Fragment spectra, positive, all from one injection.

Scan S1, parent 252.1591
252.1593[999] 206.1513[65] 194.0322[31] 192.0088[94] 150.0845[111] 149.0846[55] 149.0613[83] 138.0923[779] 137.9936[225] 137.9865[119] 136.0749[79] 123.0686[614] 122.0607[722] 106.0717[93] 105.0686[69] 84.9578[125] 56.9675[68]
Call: Ranked ion formulas (unconfirmed): C14H22NO3+ 0.82. Top candidate: [M+H]+ of C14H21NO3. If C14H22NO3+: main product ions: 138.0923 C8H12NO+, 136.0749 C8H10NO+, 122.0607 C7H8NO+. RT 808 s.

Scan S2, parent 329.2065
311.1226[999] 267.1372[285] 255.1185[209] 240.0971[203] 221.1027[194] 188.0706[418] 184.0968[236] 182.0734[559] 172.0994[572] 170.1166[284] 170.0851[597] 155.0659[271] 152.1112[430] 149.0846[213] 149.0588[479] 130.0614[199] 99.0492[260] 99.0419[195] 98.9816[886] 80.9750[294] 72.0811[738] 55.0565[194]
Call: Ion formula C16H29N2O5+; adduct and structure open. This scan alone may not settle the call. RT 810 s.

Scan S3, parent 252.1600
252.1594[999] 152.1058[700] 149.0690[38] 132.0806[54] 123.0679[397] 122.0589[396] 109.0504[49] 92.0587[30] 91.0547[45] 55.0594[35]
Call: Low-mass fragments fit 132.0806 C9H10N+, 91.0547 C7H7+. RT 818 s.

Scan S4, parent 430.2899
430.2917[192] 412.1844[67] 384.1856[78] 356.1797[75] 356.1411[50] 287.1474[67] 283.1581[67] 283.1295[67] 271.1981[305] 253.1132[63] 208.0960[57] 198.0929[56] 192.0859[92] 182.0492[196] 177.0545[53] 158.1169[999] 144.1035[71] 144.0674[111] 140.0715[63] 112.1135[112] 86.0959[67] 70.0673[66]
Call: Low-mass fragments fit 140.0715 C7H10NO2+, 86.0959 C5H12N+. RT 807 s.

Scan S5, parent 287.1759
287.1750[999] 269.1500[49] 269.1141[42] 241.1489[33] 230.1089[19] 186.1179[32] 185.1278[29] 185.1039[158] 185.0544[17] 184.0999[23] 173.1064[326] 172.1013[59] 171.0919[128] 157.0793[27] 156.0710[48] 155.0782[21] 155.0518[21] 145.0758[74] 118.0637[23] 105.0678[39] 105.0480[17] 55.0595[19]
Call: Low-mass fragments fit 171.0919 C11H11N2+, 145.0758 C9H9N2+. RT 822 s.

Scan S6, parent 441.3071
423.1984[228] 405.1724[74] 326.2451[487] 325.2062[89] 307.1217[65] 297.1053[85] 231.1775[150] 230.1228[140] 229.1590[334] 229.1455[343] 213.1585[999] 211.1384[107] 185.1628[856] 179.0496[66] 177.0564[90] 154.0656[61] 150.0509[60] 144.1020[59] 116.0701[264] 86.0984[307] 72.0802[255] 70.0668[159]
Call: Ion formula C22H41N4O5+; adduct and structure open. This scan alone may not settle the call. RT 814 s.

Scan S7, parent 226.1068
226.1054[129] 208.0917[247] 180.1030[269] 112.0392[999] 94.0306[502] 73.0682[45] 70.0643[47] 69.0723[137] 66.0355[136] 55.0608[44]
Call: Ion C11H16NO4+, likely [M+H]+ of C11H15NO4; structure open. This scan alone may not settle the call. RT 821 s.
Peaks:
226.1054 C11H16NO4+ precursor
180.1030 C10H14NO2+ (loss of CH2O2)
112.0392 C5H6NO2+
70.0643 C4H8N+

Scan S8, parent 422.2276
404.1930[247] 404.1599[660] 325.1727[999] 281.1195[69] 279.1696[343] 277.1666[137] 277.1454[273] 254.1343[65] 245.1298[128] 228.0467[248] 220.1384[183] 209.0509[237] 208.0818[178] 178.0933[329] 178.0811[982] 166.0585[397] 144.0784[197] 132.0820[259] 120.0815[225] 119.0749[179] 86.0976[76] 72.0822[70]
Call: Low-mass fragments fit 132.0820 C9H10N+, 120.0815 C8H10N+, 86.0976 C5H12N+. RT 819 s.

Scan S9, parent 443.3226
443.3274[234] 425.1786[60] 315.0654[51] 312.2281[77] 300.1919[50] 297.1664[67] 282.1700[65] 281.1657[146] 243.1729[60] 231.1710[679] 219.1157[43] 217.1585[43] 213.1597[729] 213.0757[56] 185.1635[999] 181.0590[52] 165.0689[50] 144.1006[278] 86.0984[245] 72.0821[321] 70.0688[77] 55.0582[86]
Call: Ion C22H43N4O5+, likely [M+H]+ of C22H42N4O5; structure open. RT 818 s.
Peaks:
443.3274 C22H43N4O5+ precursor
312.2281 C16H30N3O3+
300.1919 C14H26N3O4+
231.1710 C11H23N2O3+
217.1585 C15H21O+
213.1597 C11H21N2O2+
213.0757 C10H13O5+
72.0821 C4H10N+
Possible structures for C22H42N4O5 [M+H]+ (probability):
CC(C)CC(NC(=O)C(NC(=O)C(CC(C)C)NC(=O)C(N)C(C)C)C(C)C)C(=O)O, p=0.11
something else, p=0.89

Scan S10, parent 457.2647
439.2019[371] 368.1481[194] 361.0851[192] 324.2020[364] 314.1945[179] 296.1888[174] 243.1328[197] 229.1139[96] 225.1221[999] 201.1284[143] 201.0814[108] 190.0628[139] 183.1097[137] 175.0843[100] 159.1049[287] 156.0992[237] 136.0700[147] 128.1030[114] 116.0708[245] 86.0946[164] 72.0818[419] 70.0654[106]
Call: Low-mass fragments fit 116.0708 C5H10NO2+, 72.0818 C4H10N+, 70.0654 C4H8N+. RT 812 s.

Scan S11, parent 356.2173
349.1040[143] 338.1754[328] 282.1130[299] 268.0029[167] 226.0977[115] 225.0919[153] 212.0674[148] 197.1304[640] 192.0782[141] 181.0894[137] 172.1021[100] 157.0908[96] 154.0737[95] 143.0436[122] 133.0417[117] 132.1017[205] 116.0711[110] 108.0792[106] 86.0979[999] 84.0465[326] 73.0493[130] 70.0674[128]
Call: Best ion formula, uncertain: C17H30N3O5+. Some main peaks are unassigned, so the spectrum may be mixed. RT 819 s.

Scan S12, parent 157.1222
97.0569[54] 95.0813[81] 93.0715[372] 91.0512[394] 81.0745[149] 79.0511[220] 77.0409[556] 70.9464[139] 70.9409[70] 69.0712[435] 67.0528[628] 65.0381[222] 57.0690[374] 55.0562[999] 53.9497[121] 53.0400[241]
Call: Ion formula C9H17O2+; adduct and structure open. This scan alone may not settle the call. Some main peaks are unassigned, so the spectrum may be mixed. RT 814 s.

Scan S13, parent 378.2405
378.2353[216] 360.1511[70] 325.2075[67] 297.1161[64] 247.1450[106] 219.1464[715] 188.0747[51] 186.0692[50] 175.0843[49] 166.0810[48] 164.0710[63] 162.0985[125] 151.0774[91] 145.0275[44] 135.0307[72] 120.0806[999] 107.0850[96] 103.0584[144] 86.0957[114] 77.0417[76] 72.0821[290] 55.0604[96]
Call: Ion C20H32N3O4+, likely [M+H]+ of C20H31N3O4; structure open. This scan alone may not settle the call. RT 812 s.
Peaks:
378.2353 C20H32N3O4+ precursor
247.1450 C14H19N2O2+
164.0710 C9H10NO2+
120.0806 C8H10N+
107.0850 C8H11+
86.0957 C5H12N+
72.0821 C4H10N+

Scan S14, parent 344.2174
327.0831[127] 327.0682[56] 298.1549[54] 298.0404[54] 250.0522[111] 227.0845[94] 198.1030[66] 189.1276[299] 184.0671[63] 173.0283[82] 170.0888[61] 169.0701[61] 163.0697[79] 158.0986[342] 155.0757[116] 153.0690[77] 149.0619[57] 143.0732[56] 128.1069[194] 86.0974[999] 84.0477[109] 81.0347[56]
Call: Low-mass fragments fit 86.0974 C5H12N+, 81.0347 C5H5O+. RT 816 s.

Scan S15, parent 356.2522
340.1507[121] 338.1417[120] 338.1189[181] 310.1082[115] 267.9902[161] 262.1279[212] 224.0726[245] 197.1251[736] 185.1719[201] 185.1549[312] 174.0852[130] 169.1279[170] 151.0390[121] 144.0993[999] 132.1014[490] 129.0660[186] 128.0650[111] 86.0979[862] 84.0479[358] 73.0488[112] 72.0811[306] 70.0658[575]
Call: Best ion formula, uncertain: C18H34N3O4+. This scan alone may not settle the call. RT 808 s.

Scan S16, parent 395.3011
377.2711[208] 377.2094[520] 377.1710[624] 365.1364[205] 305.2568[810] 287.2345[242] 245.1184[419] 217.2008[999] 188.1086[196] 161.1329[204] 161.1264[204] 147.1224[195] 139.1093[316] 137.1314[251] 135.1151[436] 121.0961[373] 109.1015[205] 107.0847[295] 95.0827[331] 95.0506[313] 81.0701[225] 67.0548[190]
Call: Low-mass fragments fit 161.1329 C12H17+, 109.1015 C8H13+, 81.0701 C6H9+, 67.0548 C5H7+. RT 812 s.

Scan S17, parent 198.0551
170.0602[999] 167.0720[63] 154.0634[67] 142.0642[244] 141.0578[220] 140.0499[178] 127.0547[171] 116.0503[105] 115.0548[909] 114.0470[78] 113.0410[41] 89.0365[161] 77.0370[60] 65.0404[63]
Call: Losses from the precursor: CO to 170.0602. Ranked ion formulas (unconfirmed): C12H8NO2+ 0.88. Top candidate: [M+H]+ of C12H7NO2. If C12H8NO2+: fragment formulas: 170.0602 C11H8NO+, 140.0499 C10H6N+, 127.0547 C10H7+, 116.0503 C8H6N+, 115.0548 C9H7+. RT 811 s.

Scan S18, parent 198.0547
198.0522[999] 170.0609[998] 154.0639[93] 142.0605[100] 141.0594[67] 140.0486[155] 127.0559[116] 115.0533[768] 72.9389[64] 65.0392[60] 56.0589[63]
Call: Losses from the precursor: CO to 170.0609. Low-mass fragments fit 65.0392 C5H5+. RT 813 s.

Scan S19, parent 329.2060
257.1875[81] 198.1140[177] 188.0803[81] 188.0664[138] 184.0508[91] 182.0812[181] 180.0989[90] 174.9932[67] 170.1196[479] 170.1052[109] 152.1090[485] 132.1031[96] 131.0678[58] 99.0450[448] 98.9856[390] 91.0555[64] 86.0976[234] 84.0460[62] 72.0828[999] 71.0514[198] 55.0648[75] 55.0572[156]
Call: Ion C16H29N2O5+, likely [M+H]+ of C16H28N2O5; structure open. Some main peaks are unassigned, so the spectrum may be mixed. RT 808 s.

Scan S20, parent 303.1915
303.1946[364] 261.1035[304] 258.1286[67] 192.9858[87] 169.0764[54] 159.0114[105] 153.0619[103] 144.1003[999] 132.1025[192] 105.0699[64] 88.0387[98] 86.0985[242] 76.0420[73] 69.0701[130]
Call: Best ion formula, uncertain: C14H27N2O5+. This spectrum alone may not be enough to confirm it. RT 822 s.

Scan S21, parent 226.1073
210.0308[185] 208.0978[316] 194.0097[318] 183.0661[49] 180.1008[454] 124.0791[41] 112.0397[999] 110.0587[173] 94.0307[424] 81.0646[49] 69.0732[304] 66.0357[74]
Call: Best ion formula, uncertain: C11H16NO4+. This scan alone may not settle the call. RT 816 s.

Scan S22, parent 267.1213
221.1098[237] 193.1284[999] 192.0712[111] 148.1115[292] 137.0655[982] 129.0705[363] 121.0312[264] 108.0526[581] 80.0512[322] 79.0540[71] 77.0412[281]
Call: Low-mass fragments fit 129.0705 C10H9+, 79.0540 C6H7+. RT 814 s.

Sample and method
Source given for the study: vinegar
Instrument: Agilent 5977B,  TripleTOF5600
This injection: material: commercial vinegar
Study: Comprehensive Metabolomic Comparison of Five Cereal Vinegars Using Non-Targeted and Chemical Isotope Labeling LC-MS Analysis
